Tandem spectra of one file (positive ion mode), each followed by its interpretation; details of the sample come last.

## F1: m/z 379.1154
strong (>30%): 379.114 [C20H20NaO6+ precursor]
medium (5-30%): 149.059 377.235 105.033 [C7H5O+] 150.064
weak (<5%): 193.119 107.087 [C8H11+] 153.090 135.045 [C8H7O2+] 105.068 377.190 215.128 215.025 263.123
Interpretation: Best ion formula, uncertain: C20H20NaO6+. A better scan would help confirm this. Retention 337 s.

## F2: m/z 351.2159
strong (>30%): 351.217 [C20H31O5+ precursor]
medium (5-30%): 349.199 163.074 [C10H11O2+ loss of C10H20O3] 291.191 105.034 [C7H5O+] 333.298 109.102 [C8H13+] 99.046 [C5H7O2+] 217.077 127.075 [C7H11O2+] 259.206 [C18H27O+ loss of C2H4O4] 119.086 [C9H11+] 107.086 [C8H11+] 335.192
Interpretation: Likely formula C20H30O5 ([M+H]+, ion C20H31O5+). A better scan would help confirm this. Retention 333 s.

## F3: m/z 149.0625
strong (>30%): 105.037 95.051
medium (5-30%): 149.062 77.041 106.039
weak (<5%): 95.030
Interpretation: Ranked ion formulas (unconfirmed): C6H13O2S+ 0.45. Retention 308 s.

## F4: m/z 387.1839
strong (>30%): 105.071 [C8H9+]
medium (5-30%): 121.067 93.072 [C7H9+] 106.075 105.038
weak (<5%): 125.099 215.022 149.059 119.050 163.073 103.056 159.119 143.108
Interpretation: Tentatively Cc1ccc(C2OC3COC(c4ccc(C)cc4)OC3C(C(O)CO)O2)cc1 (C22H26O6, [M+H]+). Retention 318 s.
Possible structures for C22H26O6 [M+H]+ (probability): Cc1ccc(C2OC3COC(c4ccc(C)cc4)OC3C(C(O)CO)O2)cc1: 50%; Cc1ccc(C2OCC(C3OC(c4ccc(C)cc4)OC3C(O)CO)O2)cc1: 5%; Cc1ccc(C2OCC(C(O)C(O)C3COC(c4ccc(C)cc4)O3)O2)cc1: 4%; something else: 41%

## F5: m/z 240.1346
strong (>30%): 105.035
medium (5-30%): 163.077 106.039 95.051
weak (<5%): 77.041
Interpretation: Ranked ion formulas (unconfirmed): C11H18N3O3+ 0.68. Top candidate: [M+H]+ of C11H17N3O3. If C11H18N3O3+: main product ions: 163.077 C10H11O2+, 105.035 C7H5O+, 95.051 C6H7O+. Retention 314 s.

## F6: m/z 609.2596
strong (>30%): 609.260 549.237
medium (5-30%): 489.215 227.146 550.241 429.192 [C22H30NaO7+ loss of C6H12O6] 143.087 [C11H11+] 369.173 [C15H29O10+] 490.221 309.150 387.172 169.102 [C13H13+]
weak (<5%): 607.323 551.239
Interpretation: Likely formula C28H42O13 ([M+Na]+, ion C28H42NaO13+). A better scan would help confirm this. Retention 318 s.

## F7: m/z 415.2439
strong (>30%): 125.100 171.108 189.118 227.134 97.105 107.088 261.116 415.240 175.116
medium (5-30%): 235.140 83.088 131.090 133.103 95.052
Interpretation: Best ion formula, uncertain: C23H36NaO5+. Another ion of the same compound would help confirm this. Some main peaks are unassigned, so the spectrum may be mixed. Retention 292 s.

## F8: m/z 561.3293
strong (>30%): 227.129 [C12H19O4+] 189.114 [C9H17O4+] 125.097 [C8H13O+] 373.225 [C19H33O7+ loss of C9H16O4] 213.112 [C11H17O4+] 157.087 [C8H13O3+] 355.214 [C19H31O6+] 245.139 [C12H21O5+] 543.319 [C28H47O10+ loss of H2O] 387.241 [C20H35O7+ loss of C8H14O4] 171.102 [C9H15O3+] 525.309 [C28H45O9+ loss of 2 H2O] 401.218 [C20H33O8+ loss of C8H16O3] 369.230 [C20H33O6+ loss of C8H16O5]
Interpretation: Best ion formula, uncertain: C28H49O11+. Retention 333 s.

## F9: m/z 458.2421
strong (>30%): 149.062 [C9H9O2+]
medium (5-30%): 163.077 [C10H11O2+] 105.035 [C7H5O+] 159.066 [C7H11O4+] 347.112 173.082 [C8H13O4+] 150.064 125.098 [C8H13O+] 233.082 [C13H13O4+] 255.165 227.127 [C12H19O4+] 261.113
weak (<5%): 243.087 [C11H15O6+] 127.078
Interpretation: Likely formula C22H32O9 ([M+NH4]+, ion C22H36NO9+). A better scan would help confirm this. Retention 323 s.

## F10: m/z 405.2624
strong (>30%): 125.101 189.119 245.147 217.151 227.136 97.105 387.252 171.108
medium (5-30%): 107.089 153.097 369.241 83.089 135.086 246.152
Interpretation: Best ion formula, uncertain: C24H37O5+. A better scan would help confirm this. Some main peaks are unassigned, so the spectrum may be mixed. Retention 282 s.

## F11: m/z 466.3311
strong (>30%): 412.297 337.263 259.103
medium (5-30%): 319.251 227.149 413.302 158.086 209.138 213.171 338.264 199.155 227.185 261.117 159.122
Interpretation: Neutral losses: 3 H2O to 412.297. Retention 289 s.

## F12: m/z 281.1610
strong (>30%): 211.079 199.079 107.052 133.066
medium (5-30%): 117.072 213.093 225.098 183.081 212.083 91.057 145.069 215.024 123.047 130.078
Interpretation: Neutral losses: C4H8 to 225.098. Retention 307 s.

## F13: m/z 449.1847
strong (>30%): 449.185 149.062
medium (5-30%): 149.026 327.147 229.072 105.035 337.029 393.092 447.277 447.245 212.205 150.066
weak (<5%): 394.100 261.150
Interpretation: Ranked ion formulas (unconfirmed): C20H33O9S+ 0.18. Retention 311 s.

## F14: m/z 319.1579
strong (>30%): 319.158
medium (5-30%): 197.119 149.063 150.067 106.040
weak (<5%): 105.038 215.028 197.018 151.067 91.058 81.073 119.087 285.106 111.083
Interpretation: Ranked ion formulas (unconfirmed): C16H23N4OS+ 0.12; C15H27O5S+ 0.10. Retention 305 s.

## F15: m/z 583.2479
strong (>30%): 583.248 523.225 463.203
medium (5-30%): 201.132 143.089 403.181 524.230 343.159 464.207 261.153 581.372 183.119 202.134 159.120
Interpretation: Neutral losses: C2H4O2 to 523.225, C6H12O6 to 403.181. Retention 305 s.

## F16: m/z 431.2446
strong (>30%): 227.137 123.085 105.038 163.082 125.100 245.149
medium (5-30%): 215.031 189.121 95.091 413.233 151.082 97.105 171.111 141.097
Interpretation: Neutral losses: H2O to 413.233. Retention 280 s.

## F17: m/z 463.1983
strong (>30%): 463.198 [C22H32NaO9+ precursor]
medium (5-30%): 347.114 [C16H20NaO7+ loss of C6H12O2] 233.081
weak (<5%): 348.118 243.086 461.261 149.060 [C9H9O2+] 461.215 125.097 [C8H13O+] 271.117 261.113 163.077 341.159 245.139
Interpretation: Best ion formula, uncertain: C22H32NaO9+. A better scan would help confirm this. Retention 322 s.

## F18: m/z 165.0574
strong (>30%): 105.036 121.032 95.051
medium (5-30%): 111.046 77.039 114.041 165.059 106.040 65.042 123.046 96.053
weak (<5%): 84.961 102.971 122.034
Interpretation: Neutral losses: C2H4O2 to 105.036. Ranked ion formulas (unconfirmed): C6H13O3S+ 0.70. Top candidate: [M+H]+ of C6H12O3S. If C6H13O3S+: main product ions: 123.046 C4H11O2S+, 121.032 C4H9O2S+, 111.046 C6H7O2+, 105.036 C4H9OS+, 95.051 C6H7O+, 77.039 C6H5+. Retention 314 s.

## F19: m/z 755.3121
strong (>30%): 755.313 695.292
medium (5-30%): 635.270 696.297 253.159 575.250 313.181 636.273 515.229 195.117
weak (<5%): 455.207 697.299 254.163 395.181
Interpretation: Neutral losses: C2H4O2 to 695.292, C6H12O6 to 575.250. Retention 332 s.

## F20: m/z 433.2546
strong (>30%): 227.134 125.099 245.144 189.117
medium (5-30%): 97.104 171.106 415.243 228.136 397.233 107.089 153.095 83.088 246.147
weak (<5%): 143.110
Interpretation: Neutral losses: H2O to 415.243, 2 H2O to 397.233. Retention 295 s.

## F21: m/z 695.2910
strong (>30%): 695.293 [C32H48NaO15+ precursor] 635.272
medium (5-30%): 253.161 [C18H21O+] 575.250 636.272 515.227 [C26H36NaO9+ loss of C6H12O6] 455.207 576.256 169.102 [C13H13+] 385.191 [C19H29O8+] 351.218
weak (<5%): 693.391 254.161 693.420
Interpretation: Likely formula C32H48O15 ([M+Na]+, ion C32H48NaO15+). A better scan would help confirm this. Retention 331 s.

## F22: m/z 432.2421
strong (>30%): 227.130 125.098 [C8H13O+] 105.071 [C8H9+] 121.067 149.061 [C9H9O2+] 189.113 [C9H17O4+] 149.025 [C8H5O3+] 109.066 [C7H9O+] 121.101 [C9H13+] 95.086 [C7H11+] 175.112 [C12H15O+] 119.087 [C9H11+] 143.087 [C11H11+] 335.188
Interpretation: Ion formula C24H34NO6+; adduct and structure open. A better scan would help confirm this. Retention 323 s.

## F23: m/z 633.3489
strong (>30%): 227.128 [C12H19O4+] 189.112 [C9H17O4+] 125.096 [C8H13O+] 415.234 [C21H35O8+] 575.246
medium (5-30%): 445.243 [C22H37O9+ loss of C9H16O4] 631.347 245.140 [C12H21O5+] 633.356 [C31H53O13+ precursor] 307.095 [C19H15O4+] 397.222 [C21H33O7+] 171.103 [C9H15O3+] 427.233 [C22H35O8+] 337.102
Interpretation: Best ion formula, uncertain: C31H53O13+. A better scan would help confirm this. Retention 336 s.

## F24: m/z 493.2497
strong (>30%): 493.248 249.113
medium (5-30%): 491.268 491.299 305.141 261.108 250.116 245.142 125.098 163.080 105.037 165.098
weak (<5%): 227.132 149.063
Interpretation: Not annotated. Retention 315 s.

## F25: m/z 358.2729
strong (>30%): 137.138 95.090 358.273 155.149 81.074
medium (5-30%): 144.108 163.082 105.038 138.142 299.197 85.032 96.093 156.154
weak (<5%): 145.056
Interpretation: Best ion formula, uncertain: C18H36N3O4+. This spectrum alone may not be enough to confirm it. Some main peaks are unassigned, so the spectrum may be mixed. Retention 280 s.

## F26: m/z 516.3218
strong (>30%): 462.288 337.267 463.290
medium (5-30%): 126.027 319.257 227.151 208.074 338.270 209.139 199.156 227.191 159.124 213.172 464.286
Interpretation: Neutral losses: 3 H2O to 462.288. Retention 269 s.

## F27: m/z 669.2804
strong (>30%): 669.280 [C30H46NaO15+ precursor] 609.260
medium (5-30%): 549.236 227.146 [C16H19O+] 610.263 489.216 169.103 [C13H13+] 429.193 550.240 287.166 [C18H23O3+]
weak (<5%): 369.171 [C20H26NaO5+] 228.150 490.218 611.267
Interpretation: Best ion formula, uncertain: C30H46NaO15+. A better scan would help confirm this. Retention 320 s.

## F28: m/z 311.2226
strong (>30%): 149.061 [C9H9O2+ loss of C9H22O2] 105.035 [C7H5O+]
medium (5-30%): 119.049 [C8H7O+ loss of C10H24O3] 147.044 [C9H7O2+ loss of C9H24O2] 211.076 91.055 [C7H7+] 93.070 [C7H9+] 95.051 [C6H7O+]
weak (<5%): 109.103 [C8H13+] 107.086 [C8H11+] 131.086 [C10H11+ loss of C8H20O4] 150.061 275.203 [C18H27O2+ loss of 2 H2O] 137.097
Interpretation: Ion formula C18H31O4+; adduct and structure open. A better scan would help confirm this. Retention 330 s.

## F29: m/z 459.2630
strong (>30%): 149.062 [C9H9O2+] 253.146 [C14H21O4+] 133.103 [C10H13+] 227.129 [C12H19O4+] 151.114 105.035 [C7H5O+]
medium (5-30%): 163.075 [C10H11O2+] 189.115 173.085 109.103 [C8H13+] 125.097 [C8H13O+] 150.066 271.160 233.080 [C13H13O4+]
Interpretation: Ion formula C23H39O9+; adduct and structure open. A better scan would help confirm this. Retention 319 s.

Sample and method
Species: Homo sapiens
MS platform: maXis
Preparation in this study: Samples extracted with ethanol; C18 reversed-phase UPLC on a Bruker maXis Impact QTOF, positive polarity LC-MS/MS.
Material: feces
Clinical group: healthy late preterm infant
Method: C18 RP-UPLC maXis Impact positive mode
